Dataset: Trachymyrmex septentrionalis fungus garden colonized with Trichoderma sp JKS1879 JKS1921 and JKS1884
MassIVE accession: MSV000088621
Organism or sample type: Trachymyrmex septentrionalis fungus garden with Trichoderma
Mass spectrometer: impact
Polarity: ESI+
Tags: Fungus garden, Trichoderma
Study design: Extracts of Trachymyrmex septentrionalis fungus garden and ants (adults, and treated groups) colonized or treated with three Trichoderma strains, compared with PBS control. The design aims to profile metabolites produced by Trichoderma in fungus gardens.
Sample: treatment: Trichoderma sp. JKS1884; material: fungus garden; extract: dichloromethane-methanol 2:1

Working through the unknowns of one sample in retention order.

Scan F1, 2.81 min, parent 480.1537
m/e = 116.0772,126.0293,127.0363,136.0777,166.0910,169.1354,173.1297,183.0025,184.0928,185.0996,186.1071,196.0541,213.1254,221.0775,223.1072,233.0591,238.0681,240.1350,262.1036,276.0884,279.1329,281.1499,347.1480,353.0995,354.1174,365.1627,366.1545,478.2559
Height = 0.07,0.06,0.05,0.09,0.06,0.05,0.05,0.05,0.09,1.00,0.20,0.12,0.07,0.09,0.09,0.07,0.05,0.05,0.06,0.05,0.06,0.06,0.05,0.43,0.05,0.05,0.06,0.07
Low-mass fragments fit 169.1354 C9H17N2O+, 136.0777 C8H10NO+.

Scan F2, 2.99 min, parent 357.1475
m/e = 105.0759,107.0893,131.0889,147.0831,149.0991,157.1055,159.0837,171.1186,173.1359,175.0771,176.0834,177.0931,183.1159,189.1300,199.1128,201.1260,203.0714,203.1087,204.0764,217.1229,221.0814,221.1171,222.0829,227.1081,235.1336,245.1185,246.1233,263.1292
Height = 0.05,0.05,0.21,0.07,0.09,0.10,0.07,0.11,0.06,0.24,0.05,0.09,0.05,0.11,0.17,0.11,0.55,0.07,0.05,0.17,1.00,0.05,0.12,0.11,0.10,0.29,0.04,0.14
Candidate ion formulas, none certain: C16H25N2O5S+, score 0.22. Low-mass fragments fit 171.1186 C13H15+.

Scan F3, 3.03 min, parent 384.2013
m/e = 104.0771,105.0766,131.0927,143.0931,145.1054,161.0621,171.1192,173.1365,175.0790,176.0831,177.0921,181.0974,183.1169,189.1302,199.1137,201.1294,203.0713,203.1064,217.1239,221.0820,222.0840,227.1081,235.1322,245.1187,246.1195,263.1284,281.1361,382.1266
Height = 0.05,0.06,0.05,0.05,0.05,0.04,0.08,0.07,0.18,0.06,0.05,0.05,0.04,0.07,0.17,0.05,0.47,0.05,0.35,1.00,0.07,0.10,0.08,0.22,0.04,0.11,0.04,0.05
Ion formula probably C19H30NO7+.
Peaks:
- 263.1284 C15H19O4+ loss of C4H11NO3
- 221.0820 C12H13O4+ loss of C7H17NO3
- 217.1239 C14H17O2+ loss of C5H13NO5
- 203.1064 C13H15O2+ loss of C6H15NO5
- 203.0713 C12H11O3+ loss of C7H19NO4
- 201.1294 C14H17O+ loss of C5H13NO6
- 199.1137 C14H15O+ loss of C5H15NO6
- 183.1169 C14H15+
- 177.0921 C11H13O2+

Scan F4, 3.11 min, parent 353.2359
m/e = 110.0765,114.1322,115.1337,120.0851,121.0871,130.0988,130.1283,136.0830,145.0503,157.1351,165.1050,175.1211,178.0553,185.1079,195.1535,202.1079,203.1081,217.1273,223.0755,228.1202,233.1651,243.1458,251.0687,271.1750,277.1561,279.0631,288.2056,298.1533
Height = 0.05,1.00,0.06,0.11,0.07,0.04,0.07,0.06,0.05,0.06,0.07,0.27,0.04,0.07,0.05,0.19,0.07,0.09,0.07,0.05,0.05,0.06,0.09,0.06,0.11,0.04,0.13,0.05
Low-mass fragments fit 157.1351 C8H17N2O+, 121.0871 C5H13O3+.

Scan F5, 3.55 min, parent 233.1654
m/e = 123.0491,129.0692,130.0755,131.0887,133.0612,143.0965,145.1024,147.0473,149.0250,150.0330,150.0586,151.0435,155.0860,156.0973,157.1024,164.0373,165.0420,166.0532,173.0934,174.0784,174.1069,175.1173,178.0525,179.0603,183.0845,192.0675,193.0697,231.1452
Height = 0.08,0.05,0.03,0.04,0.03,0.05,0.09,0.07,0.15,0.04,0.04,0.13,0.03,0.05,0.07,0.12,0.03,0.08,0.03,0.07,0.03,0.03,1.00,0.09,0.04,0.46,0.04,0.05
Low-mass fragments fit 157.1024 C12H13+, 145.1024 C11H13+.

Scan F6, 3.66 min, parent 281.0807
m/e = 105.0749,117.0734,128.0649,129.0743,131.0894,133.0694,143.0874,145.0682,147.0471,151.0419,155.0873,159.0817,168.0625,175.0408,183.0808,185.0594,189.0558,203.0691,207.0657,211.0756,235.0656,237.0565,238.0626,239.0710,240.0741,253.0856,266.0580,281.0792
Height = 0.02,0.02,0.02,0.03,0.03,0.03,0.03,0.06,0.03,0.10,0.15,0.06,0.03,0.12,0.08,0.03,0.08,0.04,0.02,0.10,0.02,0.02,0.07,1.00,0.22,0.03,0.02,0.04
Likely formula C17H12O4 ([M+H]+, ion C17H13O4+).
Peaks:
- 281.0792 precursor
- 239.0710 C15H11O3+ loss of C2H2O
- 211.0756 C14H11O2+ loss of C3H2O2
- 189.0558 C11H9O3+ loss of C6H4O
- 183.0808 C13H11O+ loss of C4H2O3
- 175.0408 C10H7O3+ loss of C7H6O

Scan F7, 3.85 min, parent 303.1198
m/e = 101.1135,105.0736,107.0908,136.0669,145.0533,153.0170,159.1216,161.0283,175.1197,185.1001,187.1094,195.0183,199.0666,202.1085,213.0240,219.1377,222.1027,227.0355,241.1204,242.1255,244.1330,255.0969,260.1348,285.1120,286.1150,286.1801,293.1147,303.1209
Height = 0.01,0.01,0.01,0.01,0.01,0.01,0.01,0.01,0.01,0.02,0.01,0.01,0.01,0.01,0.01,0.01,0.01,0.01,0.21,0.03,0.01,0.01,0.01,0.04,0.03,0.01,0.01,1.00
Likely formula C15H20O5 ([M+Na]+, ion C15H20NaO5+).
Peaks:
- 303.1209 precursor
- 285.1120 C15H18NaO4+ loss of H2O
- 241.1204 C14H18NaO2+ loss of CH2O3
- 153.0170 C5H6NaO4+ loss of C10H14O

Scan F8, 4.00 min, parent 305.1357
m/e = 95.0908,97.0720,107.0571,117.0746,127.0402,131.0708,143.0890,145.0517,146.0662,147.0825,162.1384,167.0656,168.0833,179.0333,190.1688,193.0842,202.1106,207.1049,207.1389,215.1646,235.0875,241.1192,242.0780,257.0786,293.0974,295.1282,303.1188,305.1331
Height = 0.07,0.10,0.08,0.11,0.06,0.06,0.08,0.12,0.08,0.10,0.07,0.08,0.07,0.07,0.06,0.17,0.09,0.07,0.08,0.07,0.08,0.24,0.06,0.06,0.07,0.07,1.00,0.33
Composition C15H22NaO5+; not identified further. Another ion of the same compound would help confirm this.

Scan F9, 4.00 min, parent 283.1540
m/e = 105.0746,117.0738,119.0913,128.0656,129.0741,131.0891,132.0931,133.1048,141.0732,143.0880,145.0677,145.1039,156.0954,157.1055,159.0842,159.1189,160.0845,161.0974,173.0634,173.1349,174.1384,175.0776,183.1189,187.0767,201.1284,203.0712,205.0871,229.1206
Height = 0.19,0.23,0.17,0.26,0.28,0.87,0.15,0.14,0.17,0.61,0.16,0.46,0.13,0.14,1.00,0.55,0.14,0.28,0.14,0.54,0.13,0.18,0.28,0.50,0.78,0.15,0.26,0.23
Composition C15H23O5+; not identified further. Much of the strong signal is not assigned to this ion.

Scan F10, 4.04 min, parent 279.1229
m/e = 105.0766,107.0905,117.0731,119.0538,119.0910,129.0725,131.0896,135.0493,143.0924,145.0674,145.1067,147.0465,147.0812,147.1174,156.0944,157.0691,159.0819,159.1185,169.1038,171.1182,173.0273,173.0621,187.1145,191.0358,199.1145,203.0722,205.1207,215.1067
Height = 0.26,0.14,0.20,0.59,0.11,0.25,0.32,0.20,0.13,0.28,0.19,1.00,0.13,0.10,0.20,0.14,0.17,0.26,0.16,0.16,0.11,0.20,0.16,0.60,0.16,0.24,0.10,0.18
Mass differences fit C5H8O4 to 147.0812. Low-mass fragments fit 171.1182 C13H15+, 159.1185 C12H15+, 147.1174 C11H15+, 143.0924 C5H11N4O+.

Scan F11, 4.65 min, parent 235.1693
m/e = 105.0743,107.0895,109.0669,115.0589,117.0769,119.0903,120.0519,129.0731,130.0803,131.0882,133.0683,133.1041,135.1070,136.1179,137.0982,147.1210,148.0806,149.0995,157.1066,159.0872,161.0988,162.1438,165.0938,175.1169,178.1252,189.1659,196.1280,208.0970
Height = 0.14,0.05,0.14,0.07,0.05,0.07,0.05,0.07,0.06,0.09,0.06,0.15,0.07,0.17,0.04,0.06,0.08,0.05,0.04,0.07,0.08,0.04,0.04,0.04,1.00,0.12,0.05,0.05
Ion formula probably C15H23O2+. Much of the strong signal is not assigned to this ion.

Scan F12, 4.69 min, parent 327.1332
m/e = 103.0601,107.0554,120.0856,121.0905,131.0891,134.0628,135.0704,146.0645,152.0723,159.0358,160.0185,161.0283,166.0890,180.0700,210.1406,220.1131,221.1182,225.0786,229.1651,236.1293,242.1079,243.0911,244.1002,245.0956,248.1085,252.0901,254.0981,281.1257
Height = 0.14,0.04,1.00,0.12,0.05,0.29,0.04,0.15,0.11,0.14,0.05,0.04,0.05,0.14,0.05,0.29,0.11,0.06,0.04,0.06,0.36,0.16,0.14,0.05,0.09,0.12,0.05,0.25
Likely formula C18H18N2O4 ([M+H]+, ion C18H19N2O4+).

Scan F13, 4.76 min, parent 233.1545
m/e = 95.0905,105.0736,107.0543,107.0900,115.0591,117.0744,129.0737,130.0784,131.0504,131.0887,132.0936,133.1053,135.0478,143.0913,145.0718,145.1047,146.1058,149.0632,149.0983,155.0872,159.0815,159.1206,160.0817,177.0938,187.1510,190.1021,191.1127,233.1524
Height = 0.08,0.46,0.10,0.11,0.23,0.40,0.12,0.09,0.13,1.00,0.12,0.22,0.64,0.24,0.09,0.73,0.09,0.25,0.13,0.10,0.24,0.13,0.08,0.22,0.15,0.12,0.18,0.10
Mass differences fit CH2O2 to 187.1510, C4H8 to 177.0938.

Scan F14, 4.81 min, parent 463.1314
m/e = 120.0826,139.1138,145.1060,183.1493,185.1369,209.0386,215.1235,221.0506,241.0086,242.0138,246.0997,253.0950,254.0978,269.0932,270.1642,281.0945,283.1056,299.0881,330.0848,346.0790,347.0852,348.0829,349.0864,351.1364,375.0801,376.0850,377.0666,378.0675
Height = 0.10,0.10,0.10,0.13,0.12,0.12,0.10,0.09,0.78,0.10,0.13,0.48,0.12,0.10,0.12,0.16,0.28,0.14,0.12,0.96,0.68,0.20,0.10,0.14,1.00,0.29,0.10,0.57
Low-mass fragments fit 139.1138 C9H15O+, 120.0826 C8H10N+.

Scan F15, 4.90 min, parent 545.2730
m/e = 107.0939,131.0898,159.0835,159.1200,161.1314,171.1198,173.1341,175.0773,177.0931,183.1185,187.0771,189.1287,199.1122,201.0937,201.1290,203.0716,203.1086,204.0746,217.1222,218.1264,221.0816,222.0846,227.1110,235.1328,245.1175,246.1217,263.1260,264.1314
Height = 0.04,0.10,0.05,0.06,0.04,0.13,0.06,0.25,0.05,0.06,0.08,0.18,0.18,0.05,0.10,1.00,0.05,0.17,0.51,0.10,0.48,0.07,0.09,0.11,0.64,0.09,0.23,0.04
Likely formula C30H40O9 ([M+H]+, ion C30H41O9+). Likely class: Prenol lipids.
Peaks:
- 245.1175 C15H17O3+
- 235.1328 C14H19O3+
- 221.0816 C12H13O4+
- 217.1222 C14H17O2+
- 203.1086 C13H15O2+
- 203.0716 C12H11O3+
- 201.1290 C14H17O+
- 201.0937 C13H13O2+
- 199.1122 C14H15O+
- 189.1287 C13H17O+
- 187.0771 C12H11O2+
- 183.1185 C14H15+
- 177.0931 C11H13O2+
- 175.0773 C11H11O2+
- 173.1341 C13H17+

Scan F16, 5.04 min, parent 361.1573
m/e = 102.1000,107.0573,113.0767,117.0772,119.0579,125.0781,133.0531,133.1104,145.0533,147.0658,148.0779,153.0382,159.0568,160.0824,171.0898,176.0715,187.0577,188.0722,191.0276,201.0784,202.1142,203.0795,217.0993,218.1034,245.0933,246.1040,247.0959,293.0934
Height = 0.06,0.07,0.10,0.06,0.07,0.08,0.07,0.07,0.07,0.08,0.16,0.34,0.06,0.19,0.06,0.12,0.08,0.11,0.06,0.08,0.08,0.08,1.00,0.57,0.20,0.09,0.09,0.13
Likely Fusaperazine E, CSC1C(=O)N(C)C(=Cc2ccc(OCC=C(C)C)cc2)C(=O)N1C or a close isomer (C19H24N2O3S, [M+H]+). Likely class: Carboxylic acids and derivatives.
Ranked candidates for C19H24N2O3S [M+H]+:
- Fusaperazine E, CSC1C(=O)N(C)C(=Cc2ccc(OCC=C(C)C)cc2)C(=O)N1C (39%)
- none of these (61%)
Peaks:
- 245.0933 C13H13N2O3+ loss of C6H12S
- 217.0993 C12H13N2O2+ loss of C7H12OS
- 191.0276 C9H7N2OS+ loss of C10H18O2
- 188.0722 C11H10NO2+ loss of C8H15NOS
- 187.0577 C12H11S+ loss of C7H14N2O3
- 176.0715 C10H10NO2+ loss of C9H15NOS
- 159.0568 C9H7N2O+
- 153.0382 C8H9OS+

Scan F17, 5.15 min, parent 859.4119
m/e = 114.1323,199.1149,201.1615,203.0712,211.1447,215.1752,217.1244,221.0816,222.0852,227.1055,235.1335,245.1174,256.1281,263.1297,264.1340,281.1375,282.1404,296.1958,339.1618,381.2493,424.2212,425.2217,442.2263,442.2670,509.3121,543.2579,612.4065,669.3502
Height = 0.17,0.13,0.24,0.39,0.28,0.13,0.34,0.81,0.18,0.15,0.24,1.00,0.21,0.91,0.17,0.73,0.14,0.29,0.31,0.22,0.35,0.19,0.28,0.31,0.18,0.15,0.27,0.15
Likely formula C45H62O16 ([M+H]+, ion C45H63O16+).
Ranked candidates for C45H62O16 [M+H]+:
- Trivirensol C, CC(C)C1CCC(O)(COC(=O)C2=CC3C(C(C)C)CCC(O)(COC(=O)C(=CC4C(C(C)C)CCC5(O)COC(=O)C45)CO)C3C(=O)OC2)C2C(=O)OCC(C(=O)O)=CC12 (20%)
- Trivirensol A, CC(C)C1CCC2=C(C(=O)OC2)C1C=C(CO)C(=O)OCC1(O)CCC(C(C)C)C(C=C(CO)C(=O)OCC2(O)CCC(C(C)C)C3C=C(C(=O)O)COC(=O)C32)C1C(=O)O (18%)
- CC(C)C1CCC2=C(C(=O)OC2)C1C=C(CO)C(=O)OCC1(O)CCC(C(C)C)C2C=C(C(=O)OCC3(O)CCC(C(C)C)C(C=C(CO)C(=O)O)C3C(=O)O)COC(=O)C21 (in silico) (3%)
- none of these (59%)
Peaks:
- 669.3502 C34H53O13+ loss of C11H10O3
- 543.2579 C30H39O9+
- 509.3121 C28H45O8+
- 442.2670 C34H34+•
- 425.2217 C22H33O8+
- 424.2212 C33H28+•
- 381.2493 C18H37O8+
- 339.1618 C21H23O4+
- 263.1297 C15H19O4+
- 245.1174 C15H17O3+
- 235.1335 C14H19O3+
- 221.0816 C12H13O4+
- 217.1244 C14H17O2+
- 203.0712 C12H11O3+

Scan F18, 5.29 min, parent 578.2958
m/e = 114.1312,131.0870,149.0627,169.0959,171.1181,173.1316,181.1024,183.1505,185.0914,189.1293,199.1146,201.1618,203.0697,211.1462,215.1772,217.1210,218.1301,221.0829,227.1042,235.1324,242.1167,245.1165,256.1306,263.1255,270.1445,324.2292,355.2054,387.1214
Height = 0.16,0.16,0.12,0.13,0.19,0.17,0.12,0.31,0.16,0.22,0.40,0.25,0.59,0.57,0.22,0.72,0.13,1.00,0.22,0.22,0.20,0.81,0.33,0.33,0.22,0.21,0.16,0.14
Ion formula probably C30H44NO10+. Another ion of the same compound would help confirm this.

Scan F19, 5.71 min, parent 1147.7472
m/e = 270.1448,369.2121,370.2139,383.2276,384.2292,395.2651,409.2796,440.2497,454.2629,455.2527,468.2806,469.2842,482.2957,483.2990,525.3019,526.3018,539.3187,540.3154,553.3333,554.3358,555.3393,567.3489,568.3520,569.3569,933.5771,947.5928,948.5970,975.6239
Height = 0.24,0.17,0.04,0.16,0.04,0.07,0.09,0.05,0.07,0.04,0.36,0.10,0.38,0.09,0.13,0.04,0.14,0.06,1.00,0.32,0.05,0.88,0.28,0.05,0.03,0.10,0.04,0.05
Likely formula C56H98N12O13 ([M+H]+, ion C56H99N12O13+). Much of the strong signal is not assigned to this ion.
